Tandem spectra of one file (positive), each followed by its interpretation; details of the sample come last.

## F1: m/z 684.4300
(83.049, 35) = C5H7O+
(95.086, 10) = C7H11+
(99.080, 10) = C6H11O+
(121.101, 9) = C9H13+
(161.096, 11) = C11H13O+
(173.132, 24) = C13H17+
(175.149, 9) = C13H19+
(179.144, 45) = C12H19O+
(219.138, 36) = C14H19O2+
(237.148, 45) = C14H21O3+
(335.235, 25) = C24H31O+
(353.247, 78) = C24H33O2+
(371.258, 70) = C24H35O3+
(389.268, 100) = C24H37O4+
Which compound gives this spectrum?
Ion C36H62NO11+, likely [M+NH4]+ of C36H58O11; structure open. Observed at 2.7 min.

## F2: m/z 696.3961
(95.049, 33) = C6H7O+
(111.080, 68) = C7H11O+
(123.080, 32) = C8H11O+
(135.080, 43) = C9H11O+
(139.075, 36) = C8H11O2+
(149.096, 28) = C10H13O+
(161.096, 25) = C11H13O+
(165.091, 27) = C10H13O2+
(175.112, 28) = C12H15O+
(325.215, 24) = C22H29O2+
(463.284, 56)
(481.294, 100)
(499.305, 56) = C30H43O6+ (loss of C6H15NO6)
(625.338, 32) = C36H49O9+ (loss of H9NO3)
Best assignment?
Ion C36H58NO12+, likely [M+NH4]+ of C36H54O12; structure open. Likely class: Steroids and steroid derivatives. Observed at 2.9 min.
Chance of each structure for C36H54O12 [M+NH4]+: arvenin III, CC(C)(O)C=CC(=O)C(C)(O)C1C(O)CC2(C)C3CC=C4C(CC(OC5OC(CO)C(O)C(O)C5O)C(=O)C4(C)C)C3(C)C(=O)CC12C: 12%; something else: 88%

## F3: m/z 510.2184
(97.065, 5) = C6H9O+
(107.085, 6) = C8H11+
(121.101, 13) = C9H13+
(135.117, 34) = C10H15+
(153.127, 19) = C10H17O+
(181.122, 46) = C11H17O2+
(199.133, 100) = C11H19O3+
(223.133, 12) = C13H19O3+
(251.128, 24) = C14H19O4+
(295.117, 53)
(313.127, 44) = C15H21O7+ (loss of C6H15NO6)
What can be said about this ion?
Ion formula probably C21H36NO13+. Observed at 2.9 min.

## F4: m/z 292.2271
(91.054, 53) = C7H7+
(200.164, 26) = C11H22NO2+ (loss of C7H8)
(292.227, 100) = C18H30NO2+ precursor
Annotation?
Ion C18H30NO2+, likely [M+H]+ of C18H29NO2; structure open. Observed at 3.0 min.

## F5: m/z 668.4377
(83.049, 18) = C5H7O+
(83.086, 23) = C6H11+
(95.086, 12) = C7H11+
(109.101, 20) = C8H13+
(137.096, 13) = C9H13O+
(173.133, 33) = C13H17+
(179.143, 18) = C12H19O+
(219.137, 23) = C14H19O2+
(237.149, 18) = C14H21O3+
(295.205, 16) = C21H27O+
(335.236, 21) = C24H31O+
(353.247, 100) = C24H33O2+
(371.257, 56) = C24H35O3+
(389.268, 59) = C24H37O4+
Identity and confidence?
Ion C36H62NO10+, likely [M+NH4]+ of C36H58O10; structure open. Likely class: Steroids and steroid derivatives. Observed at 3.0 min.

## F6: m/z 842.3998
(111.080, 91) = C7H11O+
(123.080, 23) = C8H11O+
(139.075, 35) = C8H11O2+
(165.091, 23) = C10H13O2+
(174.058, 24) = C7H12NO2S+
(183.117, 15) = C14H15+
(187.112, 15) = C13H15O+
(189.127, 17) = C13H17O+
(369.206, 25) = C23H29O4+
(387.217, 23) = C23H31O5+
(481.295, 56) = C30H41O5+
(499.305, 100) = C30H43O6+
(602.314, 20)
(661.354, 16)
What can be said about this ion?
Ion formula probably C41H64NO15S+. Observed at 3.0 min.

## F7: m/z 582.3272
(135.080, 16) = C9H11O+
(137.096, 20) = C9H13O+
(147.117, 15) = C11H15+
(179.106, 16) = C11H15O2+
(189.127, 13) = C13H17O+
(223.148, 14) = C17H19+
(307.205, 25) = C22H27O+
(325.216, 41) = C22H29O2+
(341.211, 16) = C22H29O3+
(343.227, 43) = C22H31O3+
(349.216, 12)
(367.227, 56)
(385.237, 100) = C24H33O4+ (loss of C6H15NO6)
(403.248, 13) = C24H35O5+ (loss of C6H13NO5)
Which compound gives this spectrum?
[M+NH4]+ of C30H44O10; a weak lead is CC(=O)C1C(O)CC2(C)C3CC=C4C(CC(OC5OC(CO)C(O)C(O)C5O)C(=O)C4(C)C)C3(C)C(=O)CC12C or something close to it. Likely class: Steroids and steroid derivatives. Observed at 3.0 min.
Chance of each structure for C30H44O10 [M+NH4]+: CC(=O)C1C(O)CC2(C)C3CC=C4C(CC(OC5OC(CO)C(O)C(O)C5O)C(=O)C4(C)C)C3(C)C(=O)CC12C: 39%; something else: 61%

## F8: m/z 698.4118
(105.070, 33) = C8H9+
(135.080, 40) = C9H11O+
(145.101, 32) = C11H13+
(147.116, 93) = C11H15+
(149.096, 34) = C10H13O+
(159.117, 30) = C12H15+
(171.117, 34) = C13H15+
(189.127, 88) = C13H17O+
(405.280, 33)
(423.291, 34)
(447.291, 39)
(465.300, 88)
(483.311, 100)
(501.321, 32) = C30H45O6+ (loss of C6H15NO6)
What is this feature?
The ion is C36H60NO12+. Observed at 3.0 min.

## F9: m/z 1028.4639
(111.080, 100) = C7H11O+
(123.080, 22) = C8H11O+
(135.080, 16) = C9H11O+
(137.096, 15) = C9H13O+
(139.075, 32) = C8H11O2+
(145.061, 40) = C5H9N2O3+
(165.091, 24) = C10H13O2+
(177.033, 21)
(183.117, 15) = C14H15+
(189.127, 18) = C13H17O+
(369.206, 31)
(387.216, 21)
(481.294, 65)
(499.305, 67)
What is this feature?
Ion C48H74N3O19S+, likely [M+H]+ of C48H73N3O19S; structure open. Observed at 3.0 min.

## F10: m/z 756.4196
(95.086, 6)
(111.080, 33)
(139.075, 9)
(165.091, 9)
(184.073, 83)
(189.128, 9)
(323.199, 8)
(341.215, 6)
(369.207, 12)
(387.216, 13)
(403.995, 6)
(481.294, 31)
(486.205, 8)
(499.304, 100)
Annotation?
Low-mass fragments fit 111.080 C7H11O+, 95.086 C7H11+. Observed at 3.2 min.

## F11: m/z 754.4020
(95.049, 10) = C6H7O+
(109.065, 100) = C7H9O+
(137.060, 39) = C8H9O2+
(137.096, 10) = C9H13O+
(147.117, 12) = C11H15+
(149.096, 10) = C10H13O+
(163.075, 13) = C10H11O2+
(169.086, 24) = C9H13O3+
(177.091, 11) = C11H13O2+
(189.127, 30) = C13H17O+
(479.280, 62)
(497.289, 28) = C30H41O6+
(539.301, 30)
(557.312, 43) = C32H45O8+ (loss of C6H15NO6)
Annotation?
Ion C38H60NO14+, likely [M+NH4]+ of C38H56O14; structure open. Observed at 3.3 min.

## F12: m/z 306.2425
(91.054, 42) = C7H7+
(214.180, 25) = C12H24NO2+ (loss of C7H8)
(306.242, 100) = C19H32NO2+ precursor
What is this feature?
Ion C19H32NO2+, likely [M]+ of C19H32NO2; structure open. Observed at 3.3 min.
Chance of each structure: C[N+](C)(CCCCCCCCCC(=O)O)Cc1ccccc1 as [M]+ (in silico): 16%; O=C(O)CCCCCCCCCCCNCc1ccccc1 as [M+H]+ (in silico): 3%; something else: 81%

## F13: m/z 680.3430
(107.085, 15) = C8H11+
(111.080, 60) = C7H11O+
(123.080, 22) = C8H11O+
(139.075, 24) = C8H11O2+
(149.096, 13) = C10H13O+
(159.116, 13) = C12H15+
(165.091, 19) = C10H13O2+
(174.059, 23) = C7H12NO2S+
(183.117, 15) = C14H15+
(189.127, 14) = C13H17O+
(369.204, 32) = C23H29O4+
(387.217, 31) = C23H31O5+
(481.293, 51)
(499.305, 100)
What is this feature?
Ion formula probably C35H54NO10S+. This ion alone may not settle the call. Observed at 3.4 min.

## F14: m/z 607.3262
(95.049, 100) = C6H7O+
(97.028, 71) = C5H5O2+
(119.086, 26) = C9H11+
(133.101, 35) = C10H13+
(135.080, 53) = C9H11O+
(145.101, 23) = C11H13+
(149.096, 33) = C10H13O+
(159.117, 35) = C12H15+
(161.096, 54) = C11H13O+
(171.116, 26) = C13H15+
(175.112, 33) = C12H15O+
(203.143, 26) = C14H19O+
(241.158, 24) = C17H21O+
(577.316, 76) = C35H45O7+ (loss of CH2O)
Identity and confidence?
Ion formula probably C36H47O8+. This ion alone may not settle the call. Observed at 3.5 min.

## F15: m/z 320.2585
(91.054, 48) = C7H7+
(228.196, 31) = C13H26NO2+ (loss of C7H8)
(320.258, 100) = C20H34NO2+ precursor
Which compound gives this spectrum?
Ion C20H34NO2+, likely [M+H]+ of C20H33NO2; structure open. Observed at 3.6 min.

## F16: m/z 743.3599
(351.141, 37) = C16H24NaO7+
(381.833, 4)
(613.676, 4)
(620.731, 4)
(683.340, 100) = C36H52NaO11+ (loss of C2H4O2)
(743.359, 50) = C38H56NaO13+ precursor
What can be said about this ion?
Likely Cucurbitacin B 2-O-beta-D-glucoside, CC(=O)OC(C)(C)C=CC(=O)C(C)(O)C1C(O)CC2(C)C3CC=C4C(CC(OC5OC(CO)C(O)C(O)C5O)C(=O)C4(C)C)C3(C)C(=O)CC12C or a close isomer (C38H56O13, [M+Na]+). Observed at 3.7 min.
Chance of each structure for C38H56O13 [M+Na]+: Cucurbitacin B 2-O-beta-D-glucoside, CC(=O)OC(C)(C)C=CC(=O)C(C)(O)C1C(O)CC2(C)C3CC=C4C(CC(OC5OC(CO)C(O)C(O)C5O)C(=O)C4(C)C)C3(C)C(=O)CC12C: 16%; CC(=O)OC(C)(C)C=CC(=O)C(C)(O)C1C(OC2OC(CO)C(O)C(O)C2O)CC2(C)C3CC=C4C(CC(O)C(=O)C4(C)C)C3(C)C(=O)CC12C: 4%; CC(=O)OC1CC2(C)C3CC=C4C(CC(OC5OC(CO)C(O)C(O)C5O)C(=O)C4(C)C)C3(C)C(=O)CC2(C)C1C(C)(O)C(=O)C=CC(C)(C)O (in silico): 3%; something else: 77%

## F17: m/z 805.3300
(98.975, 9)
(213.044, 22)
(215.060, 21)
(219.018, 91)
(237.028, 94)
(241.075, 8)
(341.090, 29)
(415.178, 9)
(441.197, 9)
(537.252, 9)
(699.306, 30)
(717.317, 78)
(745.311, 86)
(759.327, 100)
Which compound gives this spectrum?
Neutral losses: CH2O2 to 759.327, C2H4O2 to 745.311. Observed at 3.7 min.

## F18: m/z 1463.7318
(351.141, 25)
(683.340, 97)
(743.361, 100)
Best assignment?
Ion formula probably C76H112NaO26+. Some main peaks are unassigned, so the spectrum may be mixed. Observed at 3.7 min.

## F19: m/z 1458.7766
(95.049, 14) = C6H7O+
(97.065, 12) = C6H9O+
(111.080, 9) = C7H11O+
(123.080, 6) = C8H11O+
(151.112, 6) = C10H15O+
(161.096, 12) = C11H13O+
(175.112, 6) = C12H15O+
(189.127, 10) = C13H17O+
(325.216, 6) = C22H29O2+
(421.270, 6)
(445.271, 6) = C30H37O3+
(463.284, 38) = C30H39O4+
(481.295, 100) = C30H41O5+
(499.305, 48) = C30H43O6+
Which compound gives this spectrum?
[2M+NH4]+ of C38H56O13; a weak lead is Cucurbitacin B 2-O-beta-D-glucoside, CC(=O)OC(C)(C)C=CC(=O)C(C)(O)C1C(O)CC2(C)C3CC=C4C(CC(OC5OC(CO)C(O)C(O)C5O)C(=O)C4(C)C)C3(C)C(=O)CC12C or something close to it. Likely class: Steroids and steroid derivatives. This ion alone may not settle the call. Observed at 3.7 min.

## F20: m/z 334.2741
(91.054, 44) = C7H7+
(242.211, 23) = C14H28NO2+ (loss of C7H8)
(334.274, 100) = C21H36NO2+ precursor
What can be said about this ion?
Ion C21H36NO2+, likely [M]+ of C21H36NO2; structure open. Observed at 3.9 min.
Chance of each structure: benzyl-(2-decoxy-2-oxoethyl)-dimethylazanium, CCCCCCCCCCOC(=O)C[N+](C)(C)Cc1ccccc1 as [M]+: 38%; benzyl N-tridecylcarbamate, CCCCCCCCCCCCCNC(=O)OCc1ccccc1 as [M+H]+: 14%; benzyl-dimethyl-(3-nonoxy-3-oxopropyl)azanium, CCCCCCCCCOC(=O)CC[N+](C)(C)Cc1ccccc1 as [M]+: 8%; something else: 40%

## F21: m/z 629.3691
(83.049, 19) = C5H7O+
(107.086, 25) = C8H11+
(109.101, 100) = C8H13+
(121.101, 26) = C9H13+
(133.101, 21) = C10H13+
(135.080, 83) = C9H11O+
(149.096, 68) = C10H13O+
(175.112, 25) = C12H15O+
(189.127, 30) = C13H17O+
(319.230, 18)
(325.216, 23) = C22H29O2+
(367.224, 20)
(385.237, 27) = C24H33O4+
(563.343, 17)
Identity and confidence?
Ion formula probably C36H53O9+. Observed at 3.9 min.

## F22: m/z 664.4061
(107.085, 13) = C8H11+
(109.101, 54) = C8H13+
(147.117, 21) = C11H15+
(149.096, 13) = C10H13O+
(175.112, 15) = C12H15O+
(189.127, 34) = C13H17O+
(259.169, 14) = C17H23O2+
(325.216, 35) = C22H29O2+
(367.226, 17) = C24H31O3+
(385.237, 25) = C24H33O4+
(407.294, 20) = C28H39O2+
(425.303, 24) = C28H41O3+
(449.303, 35)
(467.315, 100) = C30H43O4+ (loss of C6H15NO6)
Best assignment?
Ion C36H58NO10+, likely [M+NH4]+ of C36H54O10; structure open. Likely class: Steroids and steroid derivatives. Observed at 4.1 min.
Chance of each structure for C36H54O10 [M+NH4]+: CC(C)=CC1CC(C)(O)C2C(CC3(C)C4CC=C5C(CC(OC6OC(CO)C(O)C(O)C6O)C(=O)C5(C)C)C4(C)C(=O)CC23C)O1 (in silico): 12%; something else: 88%

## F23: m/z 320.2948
(91.054, 41) = C7H7+
(212.237, 5) = C14H30N+ (loss of C7H8O)
(228.232, 26) = C14H30NO+ (loss of C7H8)
(320.294, 100) = C21H38NO+ precursor
Best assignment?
Ion C21H38NO+, likely [M]+ of C21H38NO; structure open. Observed at 4.1 min.
Chance of each structure for C21H38NO [M]+: benzyl-(12-hydroxydodecyl)-dimethylazanium, C[N+](C)(CCCCCCCCCCCCO)Cc1ccccc1: 30%; benzyl-(2-hydroxydodecyl)-dimethylazanium, CCCCCCCCCCC(O)C[N+](C)(C)Cc1ccccc1: 12%; benzyl-(11-hydroxydodecyl)-dimethylazanium, CC(O)CCCCCCCCCC[N+](C)(C)Cc1ccccc1: 10%; something else: 48%

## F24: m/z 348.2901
(91.054, 45) = C7H7+
(256.227, 26) = C15H30NO2+ (loss of C7H8)
(348.289, 100) = C22H38NO2+ precursor
Identity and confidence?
Ion C22H38NO2+, likely [M]+ of C22H38NO2; structure open. Observed at 4.1 min.
Chance of each structure for C22H38NO2 [M]+: Benzyl-(1-methoxycarbonyl-undecyl)-dimethyl-ammonium, CCCCCCCCCCC(C(=O)OC)[N+](C)(C)Cc1ccccc1: 16%; C[N+](C)(CCCCCCCCCCCCC(=O)O)Cc1ccccc1 (in silico): 13%; something else: 71%

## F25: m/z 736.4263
(109.101, 69) = C8H13+
(135.116, 52) = C10H15+
(179.143, 31) = C12H19O+
(189.163, 34) = C14H21+
(217.159, 23) = C15H21O+
(319.226, 100) = C20H31O3+
(325.252, 13) = C23H33O+
(353.246, 30) = C24H33O2+
(371.257, 24) = C24H35O3+
(389.271, 12) = C27H35NO+•
(425.341, 27) = C29H45O2+
(435.327, 12) = C30H43O2+
(453.335, 74) = C30H45O3+
(471.347, 25) = C30H47O4+
Identity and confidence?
Ion C39H62NO12+, likely [M+NH4]+ of C39H58O12; structure open. Observed at 4.2 min.

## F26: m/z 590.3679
(95.049, 17) = C6H7O+
(97.065, 15) = C6H9O+
(111.080, 28) = C7H11O+
(123.080, 15) = C8H11O+
(139.075, 17) = C8H11O2+
(159.116, 11) = C12H15+
(165.091, 19) = C10H13O2+
(189.127, 15) = C13H17O+
(241.158, 12) = C17H21O+
(387.216, 12) = C23H31O5+
(463.283, 29) = C30H39O4+ (loss of C3H13NO4)
(481.294, 100) = C30H41O5+ (loss of C3H11NO3)
(499.305, 40) = C30H43O6+ (loss of C3H9NO2)
(590.372, 12) = C33H52NO8+ precursor
What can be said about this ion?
Tentatively CCC(=O)OC(C)(C)C=CC(=O)C(C)(O)C1C(O)CC2(C)C3CC=C4C(CC(O)C(=O)C4(C)C)C3(C)C(=O)CC12C (C33H48O8, [M+NH4]+). Likely class: Steroids and steroid derivatives. Observed at 4.4 min.
Chance of each structure for C33H48O8 [M+NH4]+: CCC(=O)OC(C)(C)C=CC(=O)C(C)(O)C1C(O)CC2(C)C3CC=C4C(CC(O)C(=O)C4(C)C)C3(C)C(=O)CC12C: 62%; something else: 38%

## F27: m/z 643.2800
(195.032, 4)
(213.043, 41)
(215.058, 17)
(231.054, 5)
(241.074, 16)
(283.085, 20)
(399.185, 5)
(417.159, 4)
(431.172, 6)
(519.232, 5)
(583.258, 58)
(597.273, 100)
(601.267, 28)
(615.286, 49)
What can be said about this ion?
Candidate ion formulas, none certain: C40H39N2O6+ (89% of fragment height); C32H43N4O8S+ (95% of fragment height). Neutral losses: CO to 615.286, C2H2O to 601.267, CH2O2 to 597.273, C2H4O2 to 583.258. Observed at 4.4 min.

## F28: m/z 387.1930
(83.049, 15) = C5H7O+
(101.059, 6) = C5H9O2+
(175.015, 64)
(231.078, 7)
(275.067, 15) = C13H11N2O5+ (loss of C8H16)
(331.130, 100) = C17H19N2O5+ (loss of C4H8)
(387.193, 9) = C21H27N2O5+ precursor
What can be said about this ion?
Ion formula probably C21H27N2O5+. Observed at 4.7 min.

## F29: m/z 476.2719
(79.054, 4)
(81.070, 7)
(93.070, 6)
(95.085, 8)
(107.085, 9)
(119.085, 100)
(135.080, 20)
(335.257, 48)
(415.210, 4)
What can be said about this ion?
Low-mass fragments fit 119.085 C9H11+, 107.085 C8H11+, 95.085 C7H11+, 93.070 C7H9+, 81.070 C6H9+. Observed at 4.8 min.

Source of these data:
Species: Cucumis melo
Mass spectrometer: Q Exactive
Preparation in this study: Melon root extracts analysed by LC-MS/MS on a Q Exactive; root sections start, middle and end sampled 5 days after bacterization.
Study design: Melon roots were inoculated with Pseudomonas and Bacillus strains, including Bacillus velezensis FZB42 and mutants lacking lipopeptide or biofilm genes. Roots were sampled after 5 days in three root sections (start, middle, end) and compared with uninoculated controls.
Run details: time: 5 days; material: root, middle section
Title: bacterized roots
